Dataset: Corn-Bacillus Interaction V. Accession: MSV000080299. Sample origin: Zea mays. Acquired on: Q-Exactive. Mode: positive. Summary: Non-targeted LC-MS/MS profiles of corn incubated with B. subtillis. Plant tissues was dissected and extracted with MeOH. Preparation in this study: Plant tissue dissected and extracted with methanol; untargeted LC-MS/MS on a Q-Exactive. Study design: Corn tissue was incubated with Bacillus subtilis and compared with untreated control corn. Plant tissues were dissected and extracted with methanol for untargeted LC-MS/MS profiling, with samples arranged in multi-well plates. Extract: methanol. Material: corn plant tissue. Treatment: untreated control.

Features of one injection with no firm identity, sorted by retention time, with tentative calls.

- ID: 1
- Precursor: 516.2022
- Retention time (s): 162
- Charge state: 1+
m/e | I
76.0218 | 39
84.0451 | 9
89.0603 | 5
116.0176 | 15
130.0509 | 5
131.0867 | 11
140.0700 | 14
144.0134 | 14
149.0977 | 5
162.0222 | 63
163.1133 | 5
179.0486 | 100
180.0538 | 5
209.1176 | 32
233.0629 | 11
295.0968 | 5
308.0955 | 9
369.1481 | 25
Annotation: C22H34N3O9S+; most likely C22H33N3O9S as [M+H]+. No structure assigned. Class: Carboxylic acids and derivatives.
Structure candidates for C22H33N3O9S [M+H]+, most likely first: 0.06 CCC=CCC1C(=O)CC(SCC(NC(=O)CCC(N)C(=O)O)C(=O)NCC(=O)O)C1CC(=O)O (in silico); 0.04 CCC=CC(SCC(NC(=O)CCC(N)C(=O)O)C(=O)NCC(=O)O)C1C(=O)CCC1CC(=O)O (in silico); 0.90 other
Peak formulas, by exact mass: m/z 76.0218 C2H6NS+; m/z 84.0451 C4H6NO+; m/z 89.0603 C4H9O2+; m/z 130.0509 C5H8NO3+; m/z 140.0700 C7H10NO2+; m/z 144.0134 CH6NO7+; m/z 162.0222 C5H8NO3S+; m/z 209.1176 C12H17O3+; m/z 295.0968 C10H19N2O6S+; m/z 308.0955 C15H18NO4S+; m/z 369.1481 C17H25N2O5S+

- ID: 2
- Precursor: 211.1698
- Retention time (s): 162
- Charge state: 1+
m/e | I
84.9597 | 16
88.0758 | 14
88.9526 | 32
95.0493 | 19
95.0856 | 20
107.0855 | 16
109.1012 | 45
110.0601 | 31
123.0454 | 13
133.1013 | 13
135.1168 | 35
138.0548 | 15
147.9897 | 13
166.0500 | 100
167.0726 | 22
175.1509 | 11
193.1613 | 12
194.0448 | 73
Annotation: Ion formula C13H23O2+; adduct and structure open. A better scan would help confirm this. Some main peaks are unassigned, so the spectrum may be mixed.

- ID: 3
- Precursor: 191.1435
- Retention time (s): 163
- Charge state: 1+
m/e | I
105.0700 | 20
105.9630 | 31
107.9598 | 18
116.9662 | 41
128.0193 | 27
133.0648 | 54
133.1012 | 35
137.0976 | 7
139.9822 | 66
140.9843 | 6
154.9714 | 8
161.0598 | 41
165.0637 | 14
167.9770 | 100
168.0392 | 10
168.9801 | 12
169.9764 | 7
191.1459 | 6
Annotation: Ion formula C13H19O+; adduct and structure open. Some main peaks are unassigned, so the spectrum may be mixed.

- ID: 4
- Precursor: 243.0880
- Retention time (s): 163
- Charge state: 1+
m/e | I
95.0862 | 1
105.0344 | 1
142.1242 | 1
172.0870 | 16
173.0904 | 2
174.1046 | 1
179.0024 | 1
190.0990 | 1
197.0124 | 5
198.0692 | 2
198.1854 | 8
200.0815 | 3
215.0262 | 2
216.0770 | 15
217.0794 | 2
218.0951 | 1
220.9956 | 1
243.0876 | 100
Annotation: Likely lumichrome, Cc1cc2nc3[nH]c(=O)[nH]c(=O)c3nc2cc1C (C12H10N4O2, [M+H]+). Class: Pteridines and derivatives.
Structure candidates for C12H10N4O2 [M+H]+, most likely first: 0.89 lumichrome, Cc1cc2nc3[nH]c(=O)[nH]c(=O)c3nc2cc1C; 0.11 other
Peak formulas, by exact mass: m/z 172.0870 C10H10N3+; m/z 200.0815 C11H10N3O+; m/z 216.0770 C11H10N3O2+; m/z 243.0876 C12H11N4O2+ precursor

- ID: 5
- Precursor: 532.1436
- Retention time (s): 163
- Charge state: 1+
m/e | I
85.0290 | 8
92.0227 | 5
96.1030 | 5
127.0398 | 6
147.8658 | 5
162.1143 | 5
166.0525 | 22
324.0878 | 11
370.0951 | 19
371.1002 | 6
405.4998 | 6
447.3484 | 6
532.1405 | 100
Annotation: Ion formula probably C23H27NNaO12+. This ion alone may not settle the call.

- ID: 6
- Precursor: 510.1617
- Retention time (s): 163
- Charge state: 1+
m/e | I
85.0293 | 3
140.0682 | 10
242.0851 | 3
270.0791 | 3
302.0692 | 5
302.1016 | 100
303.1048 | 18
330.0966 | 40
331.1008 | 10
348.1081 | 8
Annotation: C23H28NO12+; most likely C23H27NO12 as [M+H]+. No structure assigned.
Peak formulas, by exact mass: m/z 302.1016 C16H16NO5+; m/z 330.0966 C17H16NO6+; m/z 348.1081 C17H18NO7+

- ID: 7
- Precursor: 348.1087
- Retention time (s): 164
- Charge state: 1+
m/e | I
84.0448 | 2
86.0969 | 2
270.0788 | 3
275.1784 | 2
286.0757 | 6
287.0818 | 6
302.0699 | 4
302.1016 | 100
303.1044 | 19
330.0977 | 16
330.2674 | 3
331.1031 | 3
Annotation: Ion formula C17H18NO7+; adduct and structure open. A better scan would help confirm this.
Peak formulas, by exact mass: m/z 302.1016 C16H16NO5+; m/z 330.0977 C17H16NO6+

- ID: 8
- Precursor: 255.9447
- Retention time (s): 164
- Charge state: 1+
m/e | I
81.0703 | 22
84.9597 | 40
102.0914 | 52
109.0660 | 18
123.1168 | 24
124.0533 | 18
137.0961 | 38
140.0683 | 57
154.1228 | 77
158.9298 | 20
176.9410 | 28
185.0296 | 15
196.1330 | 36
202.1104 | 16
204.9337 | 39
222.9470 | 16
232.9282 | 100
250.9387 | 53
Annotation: Reads as inorganic or metal-containing ion. A better scan would help confirm this.

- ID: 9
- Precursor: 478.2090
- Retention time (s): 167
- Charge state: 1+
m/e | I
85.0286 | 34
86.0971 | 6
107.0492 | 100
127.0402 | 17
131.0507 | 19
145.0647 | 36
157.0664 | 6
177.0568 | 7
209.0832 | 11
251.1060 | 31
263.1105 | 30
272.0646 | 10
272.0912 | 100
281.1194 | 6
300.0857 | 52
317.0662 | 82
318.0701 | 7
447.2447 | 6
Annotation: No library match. No formula scored well. Fragments with one fitting formula: 86.0971 C5H12N+, 85.0286 C4H5O2+.

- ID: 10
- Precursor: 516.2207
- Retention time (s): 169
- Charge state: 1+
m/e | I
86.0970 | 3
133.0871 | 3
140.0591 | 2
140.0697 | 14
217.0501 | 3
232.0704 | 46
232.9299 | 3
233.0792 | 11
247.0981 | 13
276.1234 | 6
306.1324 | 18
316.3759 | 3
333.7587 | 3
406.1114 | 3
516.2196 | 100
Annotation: C25H35NNaO9+; most likely C25H35NO9 as [M+Na]+. No structure assigned. Class: Benzene and substituted derivatives.
Structure candidates for C25H35NO9 [M+Na]+, most likely first: 0.44 COc1cc(C(NCCO)C(CO)Oc2c(OC)cc(C=CCO)cc2OC)cc(OC)c1OC; 0.04 COc1cc(C(C(CO)Oc2c(OC)cc(C=CCO)cc2OC)N(C)CCO)cc(OC)c1O (in silico); 0.52 other
Peak formulas, by exact mass: m/z 86.0970 C5H12N+; m/z 140.0697 C7H10NO2+; m/z 217.0501 C12H9O4+; m/z 232.0704 C11H13NaO4+•; m/z 233.0792 C11H14NaO4+; m/z 247.0981 C14H15O4+; m/z 276.1234 C15H18NO4+; m/z 516.2196 C25H35NNaO9+ precursor

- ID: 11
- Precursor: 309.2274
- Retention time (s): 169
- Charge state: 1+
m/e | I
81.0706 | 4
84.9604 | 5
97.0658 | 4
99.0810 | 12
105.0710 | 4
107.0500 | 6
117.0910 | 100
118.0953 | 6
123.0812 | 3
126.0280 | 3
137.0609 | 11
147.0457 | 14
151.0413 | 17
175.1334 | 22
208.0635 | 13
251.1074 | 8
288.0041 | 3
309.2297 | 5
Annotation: C15H33O6+; most likely C15H32O6 as [M+H]+. No structure assigned. Class: Organooxygen compounds. A better scan would help confirm this.
Structure candidates for C15H32O6 [M+H]+, most likely first: 0.20 PPG (5), CC(O)COC(C)COC(C)COC(C)COC(C)CO; 0.07 OCCCOCCCOCCCOCCCOCCCO; 0.03 CC(O)COCC(C)OC(C)COCC(C)OC(C)CO; 0.70 other
Peak formulas, by exact mass: m/z 99.0810 C6H11O+; m/z 107.0500 C7H7O+; m/z 117.0910 C6H13O2+; m/z 175.1334 C9H19O3+; m/z 309.2297 C15H33O6+ precursor

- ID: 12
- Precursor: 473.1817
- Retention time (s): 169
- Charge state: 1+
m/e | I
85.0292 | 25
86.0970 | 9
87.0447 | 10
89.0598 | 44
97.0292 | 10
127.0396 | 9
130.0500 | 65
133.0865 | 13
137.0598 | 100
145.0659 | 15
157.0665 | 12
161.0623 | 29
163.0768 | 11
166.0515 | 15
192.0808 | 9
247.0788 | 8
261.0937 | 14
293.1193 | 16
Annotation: C25H29O9+; most likely C25H30O10 as [M+H-H2O]+. No structure assigned. A better scan would help confirm this.
Structure candidates for C25H30O10 [M+H-H2O]+, most likely first: 0.19 COc1cc(C2Oc3ccc(C=CCOC4OC(CO)C(O)C(O)C4O)cc3C2CO)ccc1O; 0.81 other
Peak formulas, by exact mass: m/z 85.0292 C4H5O2+; m/z 87.0447 C4H7O2+; m/z 89.0598 C4H9O2+; m/z 97.0292 C5H5O2+; m/z 127.0396 C6H7O3+; m/z 133.0865 C6H13O3+; m/z 137.0598 C8H9O2+

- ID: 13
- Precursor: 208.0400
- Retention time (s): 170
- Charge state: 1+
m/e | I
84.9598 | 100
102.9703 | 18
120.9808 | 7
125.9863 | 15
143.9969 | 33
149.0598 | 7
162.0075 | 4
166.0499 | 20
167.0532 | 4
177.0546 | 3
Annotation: Likely calcium adduct ion: CaC7H10N3O2+. A better scan would help confirm this.

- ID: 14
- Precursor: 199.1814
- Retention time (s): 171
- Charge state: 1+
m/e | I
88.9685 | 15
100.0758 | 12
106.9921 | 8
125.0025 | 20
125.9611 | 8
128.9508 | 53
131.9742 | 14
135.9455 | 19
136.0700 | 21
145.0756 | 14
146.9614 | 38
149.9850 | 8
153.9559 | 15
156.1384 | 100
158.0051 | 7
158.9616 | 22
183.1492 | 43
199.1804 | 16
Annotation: Ion formula probably C11H23N2O+. The call may need more than this one scan. Some main peaks are unassigned, so the spectrum may be mixed.

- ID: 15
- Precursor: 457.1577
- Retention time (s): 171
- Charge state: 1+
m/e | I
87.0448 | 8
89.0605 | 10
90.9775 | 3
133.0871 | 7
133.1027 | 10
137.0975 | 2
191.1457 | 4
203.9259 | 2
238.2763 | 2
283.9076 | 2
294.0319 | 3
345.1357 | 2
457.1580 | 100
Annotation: Ion formula probably C21H26N2NaO8+. This ion alone may not settle the call.

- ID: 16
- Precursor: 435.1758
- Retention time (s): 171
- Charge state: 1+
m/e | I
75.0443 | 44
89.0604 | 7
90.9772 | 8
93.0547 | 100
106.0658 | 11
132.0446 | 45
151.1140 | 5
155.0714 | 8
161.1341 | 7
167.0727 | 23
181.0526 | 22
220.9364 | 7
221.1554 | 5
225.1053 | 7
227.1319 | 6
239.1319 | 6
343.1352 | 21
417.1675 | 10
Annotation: C21H27N2O8+; most likely C21H26N2O8 as [M+H]+. No structure assigned. Class: Benzene and substituted derivatives.
Structure candidates for C21H26N2O8 [M+H]+, most likely first: 0.20 O=C(Nc1ccc(Cc2ccc(NC(=O)OCC(O)CO)cc2)cc1)OCC(O)CO (in silico); 0.03 O=C(Nc1ccc(Cc2ccc(NC(=O)OC(CO)CO)cc2)cc1)OC(CO)CO; 0.77 other
Peak formulas, by exact mass: m/z 75.0443 C3H7O2+; m/z 89.0604 C4H9O2+; m/z 93.0547 C3H9O3+; m/z 106.0658 C7H8N+; m/z 132.0446 C8H6NO+; m/z 167.0727 C12H9N+•; m/z 181.0526 C12H7NO+•; m/z 417.1675 C21H25N2O7+

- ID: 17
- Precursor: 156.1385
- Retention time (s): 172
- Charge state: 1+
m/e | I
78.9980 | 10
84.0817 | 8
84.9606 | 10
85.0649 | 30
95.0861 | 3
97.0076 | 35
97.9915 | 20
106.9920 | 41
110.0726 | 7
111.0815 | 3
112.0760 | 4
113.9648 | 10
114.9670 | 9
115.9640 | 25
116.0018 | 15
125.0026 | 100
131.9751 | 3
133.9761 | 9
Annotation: Ion formula C9H18NO+; adduct and structure open. May be an in-source fragment. Some main peaks are unassigned, so the spectrum may be mixed.

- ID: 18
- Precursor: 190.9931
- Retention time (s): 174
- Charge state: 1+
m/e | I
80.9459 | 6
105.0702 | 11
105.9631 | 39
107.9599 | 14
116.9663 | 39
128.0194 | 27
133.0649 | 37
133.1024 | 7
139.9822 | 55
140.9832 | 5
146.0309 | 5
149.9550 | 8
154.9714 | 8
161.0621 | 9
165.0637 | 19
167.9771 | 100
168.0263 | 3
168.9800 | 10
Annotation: Reads as inorganic or metal-containing ion.

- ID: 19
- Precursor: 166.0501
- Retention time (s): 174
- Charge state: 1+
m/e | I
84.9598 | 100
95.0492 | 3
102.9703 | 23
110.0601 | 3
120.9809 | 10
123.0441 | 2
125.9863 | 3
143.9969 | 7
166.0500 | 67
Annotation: Likely calcium adduct ion: CaC2H12N3O3+.

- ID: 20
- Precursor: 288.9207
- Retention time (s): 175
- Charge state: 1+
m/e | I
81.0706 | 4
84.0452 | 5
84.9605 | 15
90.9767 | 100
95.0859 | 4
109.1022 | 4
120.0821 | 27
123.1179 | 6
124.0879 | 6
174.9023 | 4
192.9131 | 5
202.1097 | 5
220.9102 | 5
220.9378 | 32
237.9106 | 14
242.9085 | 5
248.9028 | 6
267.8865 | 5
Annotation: Reads as inorganic or metal-containing ion.

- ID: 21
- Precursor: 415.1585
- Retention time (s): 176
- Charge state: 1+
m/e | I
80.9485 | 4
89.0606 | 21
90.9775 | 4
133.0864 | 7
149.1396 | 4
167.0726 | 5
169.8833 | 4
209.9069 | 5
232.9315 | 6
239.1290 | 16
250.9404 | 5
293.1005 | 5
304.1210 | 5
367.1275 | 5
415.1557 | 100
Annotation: Ion formula C17H28NaO10+; adduct and structure open. This ion alone may not settle the call.

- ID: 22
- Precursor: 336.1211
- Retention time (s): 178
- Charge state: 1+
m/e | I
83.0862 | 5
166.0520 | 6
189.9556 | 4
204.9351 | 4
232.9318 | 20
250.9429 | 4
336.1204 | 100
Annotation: Ion formula C18H19NNaO4+; adduct and structure open. This ion alone may not settle the call.

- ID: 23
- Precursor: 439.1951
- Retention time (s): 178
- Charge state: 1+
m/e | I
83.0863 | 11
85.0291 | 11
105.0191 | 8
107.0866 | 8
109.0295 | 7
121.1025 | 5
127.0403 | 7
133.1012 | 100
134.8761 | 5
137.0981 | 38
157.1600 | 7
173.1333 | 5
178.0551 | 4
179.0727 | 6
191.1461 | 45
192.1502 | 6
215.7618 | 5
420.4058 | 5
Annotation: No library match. No formula scored well. Fragments with one fitting formula: 173.1333 C13H17+, 133.1012 C10H13+, 105.0191 C3H5O4+, 85.0291 C4H5O2+, 83.0863 C6H11+.

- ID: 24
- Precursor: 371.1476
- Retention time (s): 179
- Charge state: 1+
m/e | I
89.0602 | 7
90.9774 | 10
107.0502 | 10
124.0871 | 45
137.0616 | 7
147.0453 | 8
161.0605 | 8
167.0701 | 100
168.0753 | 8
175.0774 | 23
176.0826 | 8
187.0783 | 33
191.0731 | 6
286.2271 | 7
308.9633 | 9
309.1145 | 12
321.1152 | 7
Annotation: Ion formula probably C21H23O6+. A better scan would help confirm this.

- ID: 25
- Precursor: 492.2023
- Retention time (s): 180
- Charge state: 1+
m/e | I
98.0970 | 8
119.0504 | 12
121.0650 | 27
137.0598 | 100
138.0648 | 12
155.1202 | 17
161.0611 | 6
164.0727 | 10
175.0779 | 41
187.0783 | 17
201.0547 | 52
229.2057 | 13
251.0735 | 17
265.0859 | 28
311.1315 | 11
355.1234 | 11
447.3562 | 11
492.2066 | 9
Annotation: Ion formula probably C28H30NO7+.
Peak formulas, by exact mass: m/z 98.0970 C6H12N+; m/z 121.0650 C8H9O+; m/z 137.0598 C8H9O2+; m/z 201.0547 C12H9O3+; m/z 265.0859 C17H13O3+; m/z 311.1315 C22H17NO+•; m/z 492.2066 C28H30NO7+ precursor
